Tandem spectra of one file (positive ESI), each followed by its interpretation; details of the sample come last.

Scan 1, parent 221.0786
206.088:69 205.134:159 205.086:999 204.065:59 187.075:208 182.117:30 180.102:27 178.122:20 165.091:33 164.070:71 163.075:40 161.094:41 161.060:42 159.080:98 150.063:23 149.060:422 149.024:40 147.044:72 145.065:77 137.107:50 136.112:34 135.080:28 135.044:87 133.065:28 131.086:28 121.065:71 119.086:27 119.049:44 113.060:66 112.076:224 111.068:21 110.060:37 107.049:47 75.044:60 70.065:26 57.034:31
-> Ion formula probably C10H14NaO4+. This scan alone may not settle the call. It comes off at 144 s.

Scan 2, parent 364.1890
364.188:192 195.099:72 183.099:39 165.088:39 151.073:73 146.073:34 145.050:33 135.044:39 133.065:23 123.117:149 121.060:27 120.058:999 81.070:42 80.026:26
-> C17H31ClNO5+; most likely C17H30ClNO5 as [M+H]+. No structure assigned. (p = 0.79). It comes off at 142 s.
Assigned peaks: 81.070: C6H9+; 120.058: C5H11ClN+; 123.117: C9H15+; 364.188: C17H31ClNO5+ (precursor)
Structure candidates for C17H30ClNO5 [M+H]+, most likely first: CC1(C)CC(OC(=O)CCC(=O)OCCO)CC(C)(C)N1CCCl (in silico) (18%); not listed (82%)

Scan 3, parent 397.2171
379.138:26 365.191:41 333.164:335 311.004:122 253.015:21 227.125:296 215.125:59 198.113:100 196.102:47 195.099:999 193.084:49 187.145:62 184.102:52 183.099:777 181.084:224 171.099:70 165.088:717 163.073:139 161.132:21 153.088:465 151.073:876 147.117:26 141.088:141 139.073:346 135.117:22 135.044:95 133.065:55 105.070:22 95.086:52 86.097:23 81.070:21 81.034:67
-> Fragments with one fitting formula: 95.086 C7H11+, 81.034 C5H5O+. Formula: undetermined. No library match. It comes off at 141 s.

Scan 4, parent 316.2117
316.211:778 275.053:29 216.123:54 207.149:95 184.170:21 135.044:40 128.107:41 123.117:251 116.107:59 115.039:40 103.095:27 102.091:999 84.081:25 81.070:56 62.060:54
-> Tentatively COC(=O)CCC(=O)OCCN1C(C)(C)CC(O)CC1(C)C or a related isomer (C16H29NO5, [M+H]+). (p = 0.52). It comes off at 147 s.
Assigned peaks: 62.060: C2H8NO+; 81.070: C6H9+; 102.091: C5H12NO+; 115.039: C5H7O3+; 116.107: C6H14NO+; 123.117: C9H15+ loss of C7H15NO5; 128.107: C7H14NO+ loss of C9H16O4; 135.044: C8H7O2+ loss of C8H23NO3; 216.123: C10H18NO4+ loss of C6H12O; 316.211: C16H30NO5+ (precursor)
Structure candidates for C16H29NO5 [M+H]+, most likely first: COC(=O)CCC(=O)OCCN1C(C)(C)CC(O)CC1(C)C (20%); C=C(CC(=O)OC)OOCCN1C(C)(C)CC(O)CC1(C)C (6%); COC(=O)CCC(=O)OCCN1C(C)(C)CCC(O)C1(C)C (5%); COC(=O)CCC(=O)OC1CC(C)(C)N(CCO)C(C)(C)C1 (in silico) (3%); not listed (66%)

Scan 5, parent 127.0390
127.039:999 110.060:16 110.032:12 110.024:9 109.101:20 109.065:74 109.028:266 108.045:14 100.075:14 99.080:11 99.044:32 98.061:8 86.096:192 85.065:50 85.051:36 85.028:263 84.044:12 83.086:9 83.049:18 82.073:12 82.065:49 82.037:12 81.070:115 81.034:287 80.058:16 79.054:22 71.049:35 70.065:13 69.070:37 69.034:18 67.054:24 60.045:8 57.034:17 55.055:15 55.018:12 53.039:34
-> Losses from the precursor: H2O to 109.028, C2H2O to 85.028, CH2O2 to 81.034, C2H2O3 to 53.039. Fragments with one fitting formula: 109.028 C6H5O2+, 99.044 C5H7O2+, 85.028 C4H5O2+, 83.049 C5H7O+, 81.034 C5H5O+, 79.054 C6H7+, 71.049 C4H7O+, 69.034 C4H5O+, 67.054 C5H7+, 57.034 C3H5O+, 55.055 C4H7+, 53.039 C4H5+. Formula: undetermined. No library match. It comes off at 143 s.

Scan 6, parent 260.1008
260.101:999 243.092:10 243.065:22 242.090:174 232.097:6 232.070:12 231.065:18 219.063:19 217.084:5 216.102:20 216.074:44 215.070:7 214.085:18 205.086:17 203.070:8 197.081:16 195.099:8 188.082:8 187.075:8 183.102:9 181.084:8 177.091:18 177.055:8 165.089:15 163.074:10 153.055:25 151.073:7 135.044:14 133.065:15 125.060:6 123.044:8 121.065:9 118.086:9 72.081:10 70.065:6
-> Ion formula probably C11H15N3NaO3+. This ion alone may not settle the call. (p = 0.76). It comes off at 149 s.
Assigned peaks: 72.081: C4H10N+ loss of C7H5N2NaO3; 118.086: C5H12NO2+ loss of C6H3N2NaO; 121.065: C8H9O+ loss of C3H6N3NaO2; 123.044: C7H7O2+ loss of C4H8N3NaO; 133.065: C9H9O+ loss of C2H6N3NaO2; 135.044: C8H7O2+ loss of C3H8N3NaO; 153.055: C8H9O3+ loss of C3H6N3Na; 165.089: C8H14NaO2+ loss of C3HN3O; 177.055: C10H9O3+ loss of CH6N3Na; 183.102: C10H15O3+ loss of CN3Na; 188.082: C10H10N3O+ loss of CH5NaO2; 216.074: C9H11N3NaO2+ loss of C2H4O; 232.070: C9H11N3NaO3+ loss of C2H4; 242.090: C11H13N3NaO2+ loss of H2O; 260.101: C11H15N3NaO3+ (precursor)

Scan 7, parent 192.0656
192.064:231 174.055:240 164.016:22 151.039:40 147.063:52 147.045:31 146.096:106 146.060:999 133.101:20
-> [M+H]+ of C10H9NO3, probably (2-oxo-2,3-dihydro-1H-indol-3-yl)acetic acid, O=C(O)CC1C(O)=Nc2ccccc21. Likely class: Indoles and derivatives. (p = 0.76). It comes off at 144 s.
Assigned peaks: 146.060: C9H8NO+ loss of CH2O2; 151.039: C8H7O3+ loss of C2H3N; 174.055: C10H8NO2+ loss of H2O; 192.064: C10H10NO3+ (precursor)
Structure candidates for C10H9NO3 [M+H]+, most likely first: (2-oxo-2,3-dihydro-1H-indol-3-yl)acetic acid, O=C(O)CC1C(O)=Nc2ccccc21 (76%); 4-hydroxy-1,2-dihydroquinoline-2-carboxylic acid, O=C(O)C1C=C(O)c2ccccc2N1 (3%); not listed (21%)

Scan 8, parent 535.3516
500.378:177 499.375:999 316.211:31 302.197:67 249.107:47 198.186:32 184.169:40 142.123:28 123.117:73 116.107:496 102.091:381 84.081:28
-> Losses from the precursor: HCl to 499.375. Fragments with one fitting formula: 123.117 C9H15+, 116.107 C6H14NO+, 102.091 C5H12NO+. Formula: undetermined. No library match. It comes off at 152 s.

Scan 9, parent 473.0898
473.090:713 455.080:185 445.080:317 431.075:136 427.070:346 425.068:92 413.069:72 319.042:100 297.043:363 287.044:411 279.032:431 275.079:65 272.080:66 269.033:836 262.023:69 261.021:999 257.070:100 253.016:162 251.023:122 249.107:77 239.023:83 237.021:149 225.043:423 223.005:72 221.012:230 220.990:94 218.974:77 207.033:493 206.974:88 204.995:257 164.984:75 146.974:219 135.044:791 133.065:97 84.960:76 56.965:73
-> Reads as calcium adduct ion (CaC17H25N2O9S+). (p = 0.55). It comes off at 143 s.

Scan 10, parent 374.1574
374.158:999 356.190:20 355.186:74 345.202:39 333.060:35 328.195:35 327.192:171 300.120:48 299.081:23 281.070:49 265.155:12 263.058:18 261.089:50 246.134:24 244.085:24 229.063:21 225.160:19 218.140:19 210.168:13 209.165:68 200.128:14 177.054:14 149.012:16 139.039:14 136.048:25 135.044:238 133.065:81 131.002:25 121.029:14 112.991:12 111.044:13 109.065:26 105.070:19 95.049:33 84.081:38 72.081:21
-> C18H25NNaO6+; most likely C18H25NO6 as [M+Na]+. No structure assigned. It comes off at 150 s.

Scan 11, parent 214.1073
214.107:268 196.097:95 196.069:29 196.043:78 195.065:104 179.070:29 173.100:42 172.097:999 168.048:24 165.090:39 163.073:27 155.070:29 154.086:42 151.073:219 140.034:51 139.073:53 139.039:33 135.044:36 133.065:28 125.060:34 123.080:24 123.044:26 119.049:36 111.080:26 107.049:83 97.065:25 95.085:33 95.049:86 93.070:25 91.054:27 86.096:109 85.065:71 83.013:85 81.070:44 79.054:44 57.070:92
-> C10H16NO4+; most likely C10H15NO4 as [M+H]+. No structure assigned. (p = 0.88). It comes off at 145 s.
Assigned peaks: 57.070: C4H9+ loss of C6H7NO4; 79.054: C6H7+ loss of C4H9NO4; 81.070: C6H9+ loss of C4H7NO4; 83.013: C4H3O2+ loss of C6H13NO2; 85.065: C5H9O+ loss of C5H7NO3; 86.096: C5H12N+ loss of C5H4O4; 95.049: C6H7O+ loss of C4H9NO3; 107.049: C7H7O+ loss of C3H9NO3; 140.034: C6H6NO3+ loss of C4H10O; 154.086: C8H12NO2+ loss of C2H4O2; 172.097: C8H14NO3+ loss of C2H2O; 196.097: C10H14NO3+ loss of H2O; 214.107: C10H16NO4+ (precursor)

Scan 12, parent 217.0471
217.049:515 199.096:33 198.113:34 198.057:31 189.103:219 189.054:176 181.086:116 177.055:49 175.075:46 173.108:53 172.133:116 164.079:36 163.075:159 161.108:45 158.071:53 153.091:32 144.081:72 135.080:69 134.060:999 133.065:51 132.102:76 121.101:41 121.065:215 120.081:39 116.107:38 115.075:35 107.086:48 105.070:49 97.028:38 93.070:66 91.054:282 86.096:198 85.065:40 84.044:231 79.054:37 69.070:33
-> Fragments with one fitting formula: 121.065 C8H9O+, 93.070 C7H9+, 91.054 C7H7+, 84.044 C4H6NO+. Commonly read as 91.054 (benzyl or tropylium), 84.044 (glutamate or glutamine fragment), though other structures fit. Formula: undetermined. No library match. It comes off at 146 s.

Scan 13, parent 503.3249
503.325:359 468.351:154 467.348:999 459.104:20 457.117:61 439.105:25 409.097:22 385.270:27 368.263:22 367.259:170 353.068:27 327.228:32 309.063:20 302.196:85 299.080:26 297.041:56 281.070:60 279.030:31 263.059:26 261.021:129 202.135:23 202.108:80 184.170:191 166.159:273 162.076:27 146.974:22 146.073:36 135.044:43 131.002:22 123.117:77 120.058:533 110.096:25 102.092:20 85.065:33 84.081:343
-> Losses from the precursor: HCl to 467.348. Fragments with one fitting formula: 166.159 C11H20N+, 123.117 C9H15+, 84.081 C5H10N+. Commonly read as 84.081 (lysine or pipecolate immonium), though other structures fit. Formula: undetermined. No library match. It comes off at 151 s.

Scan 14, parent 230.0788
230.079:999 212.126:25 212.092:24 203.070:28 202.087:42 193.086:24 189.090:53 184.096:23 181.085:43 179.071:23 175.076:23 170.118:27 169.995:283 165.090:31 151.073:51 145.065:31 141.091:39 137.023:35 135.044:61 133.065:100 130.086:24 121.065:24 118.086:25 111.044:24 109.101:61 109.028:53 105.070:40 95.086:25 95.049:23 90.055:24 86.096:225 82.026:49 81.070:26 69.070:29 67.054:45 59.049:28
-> Ion formula probably C11H13NNaO3+. This scan alone may not settle the call. It comes off at 147 s.

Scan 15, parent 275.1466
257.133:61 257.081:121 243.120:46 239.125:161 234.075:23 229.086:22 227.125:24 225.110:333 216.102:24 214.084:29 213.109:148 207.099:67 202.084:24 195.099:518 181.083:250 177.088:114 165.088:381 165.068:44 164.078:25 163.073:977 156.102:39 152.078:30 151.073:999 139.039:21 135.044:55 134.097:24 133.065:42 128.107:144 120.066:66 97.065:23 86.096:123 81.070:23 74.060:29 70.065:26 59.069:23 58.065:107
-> Ion formula probably C9H19N6O4+. (p = 0.61). It comes off at 142 s.
Assigned peaks: 58.065: C3H8N+; 86.096: C5H12N+ loss of C4H7N5O4; 120.066: C4H10NO3+ loss of C5H9N5O; 163.073: C6H7N6+ loss of C3H12O4; 165.088: C6H9N6+ loss of C3H10O4; 177.088: C7H9N6+ loss of C2H10O4; 181.083: C6H9N6O+ loss of C3H10O3; 195.099: C7H11N6O+ loss of C2H8O3; 207.099: C8H11N6O+ loss of CH8O3; 213.109: C7H13N6O2+ loss of C2H6O2; 225.110: C8H13N6O2+ loss of CH6O2; 239.125: C9H15N6O2+ loss of 2 H2O; 243.120: C8H15N6O3+ loss of CH4O
Structure candidates for C9H18N6O4 [M+H]+, most likely first: COCN(CO)c1nc(N)nc(N(CO)COC)n1 (in silico) (9%); COCN(COC)c1nc(N)nc(N(CO)CO)n1 (7%); COCNc1nc(NCOC)nc(N(CO)CO)n1 (4%); not listed (80%)

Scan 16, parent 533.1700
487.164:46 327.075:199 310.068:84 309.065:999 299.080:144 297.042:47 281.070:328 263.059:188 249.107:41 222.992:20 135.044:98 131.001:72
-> Formula candidates: C24H29N4O8S+ (score 0.43, explains 93%). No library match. It comes off at 141 s.

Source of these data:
Instrument: Q Exactive
Preparation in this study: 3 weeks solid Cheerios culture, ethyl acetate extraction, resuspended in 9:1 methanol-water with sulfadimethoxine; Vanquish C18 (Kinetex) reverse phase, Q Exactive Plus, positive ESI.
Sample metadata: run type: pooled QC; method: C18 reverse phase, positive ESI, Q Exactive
Data set: Chemical and Genetic Fungal Diversity
Tags: LCMS, ALTERNARIA
